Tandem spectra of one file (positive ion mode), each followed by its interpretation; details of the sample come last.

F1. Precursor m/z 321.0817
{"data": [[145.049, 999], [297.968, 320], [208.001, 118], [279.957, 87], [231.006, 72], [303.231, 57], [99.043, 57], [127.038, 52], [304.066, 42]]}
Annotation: Ion formula probably C12H17O10+. Another ion of the same compound would help confirm this. Collision energy 35.
Fragment ions: 99.043 = C5H7O2+ | 127.038 = C6H7O3+ | 145.049 = C6H9O4+

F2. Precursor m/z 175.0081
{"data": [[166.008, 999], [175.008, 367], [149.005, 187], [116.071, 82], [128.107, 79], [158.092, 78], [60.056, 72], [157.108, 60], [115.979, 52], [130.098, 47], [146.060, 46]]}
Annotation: Likely iron adduct ion: FeC8H9N+. Collision energy 35.

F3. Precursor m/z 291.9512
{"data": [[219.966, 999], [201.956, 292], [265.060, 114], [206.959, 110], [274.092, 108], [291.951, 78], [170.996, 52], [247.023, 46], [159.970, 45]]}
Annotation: Reads as inorganic or metal-containing ion. Collision energy 35.

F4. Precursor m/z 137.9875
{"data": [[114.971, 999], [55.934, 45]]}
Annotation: Reads as inorganic or metal-containing ion. Collision energy 35.

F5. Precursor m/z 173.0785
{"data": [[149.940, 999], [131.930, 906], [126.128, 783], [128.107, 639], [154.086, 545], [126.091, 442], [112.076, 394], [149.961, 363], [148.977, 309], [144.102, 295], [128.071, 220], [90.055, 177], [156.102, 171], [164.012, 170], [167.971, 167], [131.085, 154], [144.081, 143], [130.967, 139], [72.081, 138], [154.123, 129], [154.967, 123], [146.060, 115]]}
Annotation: Reads as inorganic or metal-containing ion. A better scan would help confirm this. Collision energy 35.

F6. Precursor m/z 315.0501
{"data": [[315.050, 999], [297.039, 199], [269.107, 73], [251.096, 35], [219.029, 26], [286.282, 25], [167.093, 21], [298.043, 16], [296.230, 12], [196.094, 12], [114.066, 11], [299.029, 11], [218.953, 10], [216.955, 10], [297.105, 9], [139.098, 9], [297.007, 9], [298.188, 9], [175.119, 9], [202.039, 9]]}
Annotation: Ion formula probably C16H11O7+. Collision energy 35.
Structure candidates for C16H10O7 [M+H]+, most likely first: 0.30 Wedelolactone, COc1cc(O)c2c(c1)oc(=O)c1c3cc(O)c(O)cc3oc21 | 0.03 Laccaic acid D, Cc1c(C(=O)O)c(O)cc2c1C(=O)c1c(O)cc(O)cc1C2=O | 0.67 something else
Fragment ions: 219.029 = C11H7O5+ | 297.039 = C16H9O6+ | 315.050 = C16H11O7+ (precursor)

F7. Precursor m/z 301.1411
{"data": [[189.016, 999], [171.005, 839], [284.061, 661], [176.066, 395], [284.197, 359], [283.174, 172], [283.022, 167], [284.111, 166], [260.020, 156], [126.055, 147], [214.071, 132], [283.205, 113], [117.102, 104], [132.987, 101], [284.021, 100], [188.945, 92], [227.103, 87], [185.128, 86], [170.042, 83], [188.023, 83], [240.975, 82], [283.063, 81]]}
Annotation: Ion formula probably C16H22NaO4+. Collision energy 35.

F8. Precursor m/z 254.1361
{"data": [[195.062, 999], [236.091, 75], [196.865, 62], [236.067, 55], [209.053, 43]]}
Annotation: Tentatively the lipid CAR 4:0 (C11H21NO4, [M+Na]+). Collision energy 35.
Fragment ions: 195.062 = C8H12NaO4+

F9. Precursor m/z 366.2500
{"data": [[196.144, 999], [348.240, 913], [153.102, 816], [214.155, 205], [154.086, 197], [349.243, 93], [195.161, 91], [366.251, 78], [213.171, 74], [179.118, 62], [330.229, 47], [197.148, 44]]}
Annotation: Ion formula probably C18H32N5O3+. Collision energy 35.
Fragment ions: 153.102 = C8H13N2O+ | 154.086 = C8H12NO2+ | 179.118 = C10H15N2O+ | 195.161 = C10H19N4+ | 196.144 = C10H18N3O+ | 213.171 = C10H21N4O+ | 214.155 = C10H20N3O2+ | 330.229 = C18H28N5O+ | 348.240 = C18H30N5O2+ | 366.251 = C18H32N5O3+ (precursor)

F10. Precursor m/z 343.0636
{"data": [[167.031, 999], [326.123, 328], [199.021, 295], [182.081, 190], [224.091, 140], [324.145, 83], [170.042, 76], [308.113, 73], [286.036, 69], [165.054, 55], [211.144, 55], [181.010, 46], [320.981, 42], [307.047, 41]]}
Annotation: Ion formula probably C12H16NaO10+. Collision energy 35.
Fragment ions: 165.054 = C9H9O3+ | 167.031 = C6H8NaO4+ | 181.010 = C6H6NaO5+ | 199.021 = C6H8NaO6+

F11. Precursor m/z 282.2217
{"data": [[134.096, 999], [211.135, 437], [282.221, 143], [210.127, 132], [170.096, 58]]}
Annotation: Tentatively N-phenyl-4-(2,4,4-trimethylpentan-2-yl)aniline, CC(C)(C)CC(C)(C)c1ccc(Nc2ccccc2)cc1 (C20H27N, [M+H]+). Likely class: Benzene and substituted derivatives. Collision energy 35.
Structure candidates for C20H27N [M+H]+, most likely first: 0.56 N-phenyl-4-(2,4,4-trimethylpentan-2-yl)aniline, CC(C)(C)CC(C)(C)c1ccc(Nc2ccccc2)cc1 | 0.10 DBDPA, CC(C)(C)c1ccc(Nc2ccc(C(C)(C)C)cc2)cc1 | 0.06 4-(2-methylheptan-2-yl)-N-phenylaniline, CCCCCC(C)(C)c1ccc(Nc2ccccc2)cc1 | 0.28 something else
Fragment ions: 134.096 = C9H12N+ | 170.096 = C12H12N+ | 210.127 = C15H16N+ | 211.135 = C15H17N+• | 282.221 = C20H28N+ (precursor)

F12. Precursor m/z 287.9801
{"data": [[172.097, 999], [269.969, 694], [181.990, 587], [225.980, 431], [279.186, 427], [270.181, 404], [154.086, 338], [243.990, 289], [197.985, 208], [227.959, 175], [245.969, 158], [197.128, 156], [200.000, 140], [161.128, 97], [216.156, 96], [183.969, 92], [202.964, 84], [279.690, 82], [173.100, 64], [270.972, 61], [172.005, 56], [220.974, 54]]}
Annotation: Likely iron adduct ion: FeC8H10NO7+. Collision energy 35.

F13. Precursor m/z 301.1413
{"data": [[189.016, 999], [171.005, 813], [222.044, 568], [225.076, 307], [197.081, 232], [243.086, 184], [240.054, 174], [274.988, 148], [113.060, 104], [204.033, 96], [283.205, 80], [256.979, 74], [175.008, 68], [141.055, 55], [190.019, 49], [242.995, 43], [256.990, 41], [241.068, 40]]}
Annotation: Tentatively MEHP, CCCCC(CC)COC(=O)c1ccccc1C(=O)O or a related isomer (C16H22O4, [M+Na]+). Collision energy 35.
Structure candidates for C16H22O4 [M+Na]+, most likely first: 0.32 MEHP, CCCCC(CC)COC(=O)c1ccccc1C(=O)O | 0.18 Dibutyl phthalate, CCCCOC(=O)c1ccccc1C(=O)OCCCC | 0.04 Octyl hydrogen phthalate, CCCCCCCCOC(=O)c1ccccc1C(=O)O | 0.46 something else
Fragment ions: 113.060 = C6H9O2+ | 141.055 = C7H9O3+ | 189.016 = C8H6NaO4+ | 197.081 = C10H13O4+

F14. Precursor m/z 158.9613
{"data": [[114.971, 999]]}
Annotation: Reads as inorganic or metal-containing ion. Collision energy 35.

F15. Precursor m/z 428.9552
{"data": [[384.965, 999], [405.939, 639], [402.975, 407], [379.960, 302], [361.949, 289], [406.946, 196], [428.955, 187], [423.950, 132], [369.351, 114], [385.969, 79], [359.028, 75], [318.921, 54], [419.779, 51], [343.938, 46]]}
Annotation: Reads as inorganic or metal-containing ion. Collision energy 35.

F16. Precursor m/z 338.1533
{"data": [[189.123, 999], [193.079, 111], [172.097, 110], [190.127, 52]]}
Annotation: Ion formula probably C16H24N3O3S+. Collision energy 35.
Fragment ions: 172.097 = C8H14NO3+ | 189.123 = C8H17N2O3+ | 193.079 = C10H13N2S+

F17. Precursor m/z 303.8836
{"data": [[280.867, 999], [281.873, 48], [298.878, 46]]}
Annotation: Reads as inorganic or metal-containing ion. Collision energy 35.

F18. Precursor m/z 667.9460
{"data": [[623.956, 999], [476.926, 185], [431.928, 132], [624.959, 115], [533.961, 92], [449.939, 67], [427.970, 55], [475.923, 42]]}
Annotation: Reads as inorganic or metal-containing ion. Collision energy 35.

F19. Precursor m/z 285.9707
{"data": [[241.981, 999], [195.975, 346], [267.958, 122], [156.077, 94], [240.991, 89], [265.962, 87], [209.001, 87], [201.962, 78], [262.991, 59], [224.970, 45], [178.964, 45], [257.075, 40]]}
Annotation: Reads as inorganic or metal-containing ion. Collision energy 35.

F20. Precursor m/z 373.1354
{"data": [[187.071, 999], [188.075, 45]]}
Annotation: Ion formula probably C14H21N4O8+. Collision energy 35.
Fragment ions: 187.071 = C7H11N2O4+

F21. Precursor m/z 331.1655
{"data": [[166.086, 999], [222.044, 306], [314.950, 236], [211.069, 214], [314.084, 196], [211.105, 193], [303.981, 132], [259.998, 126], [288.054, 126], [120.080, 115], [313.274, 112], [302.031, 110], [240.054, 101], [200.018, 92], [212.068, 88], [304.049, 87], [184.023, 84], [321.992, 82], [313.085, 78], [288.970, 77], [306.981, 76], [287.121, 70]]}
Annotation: Composition C18H23N2O4+; not identified further. A better scan would help confirm this. Some main peaks are unassigned, so the spectrum may be mixed. Collision energy 35.

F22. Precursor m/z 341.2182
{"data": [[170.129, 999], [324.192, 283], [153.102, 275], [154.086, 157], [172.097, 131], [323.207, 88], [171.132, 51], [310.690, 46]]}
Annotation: Likely 1,4,11,14-tetrazacycloicosane-5,10,15,20-tetrone, O=C1CCCCC(=O)NCCNC(=O)CCCCC(=O)NCCN1 (C16H28N4O4, [M+H]+). Collision energy 35.
Structure candidates for C16H28N4O4 [M+H]+, most likely first: 0.74 1,4,11,14-tetrazacycloicosane-5,10,15,20-tetrone, O=C1CCCCC(=O)NCCNC(=O)CCCCC(=O)NCCN1 | 0.26 something else
Fragment ions: 153.102 = C8H13N2O+ | 154.086 = C8H12NO2+ | 170.129 = C8H16N3O+ | 172.097 = C8H14NO3+ | 323.207 = C16H27N4O3+ | 324.192 = C16H26N3O4+
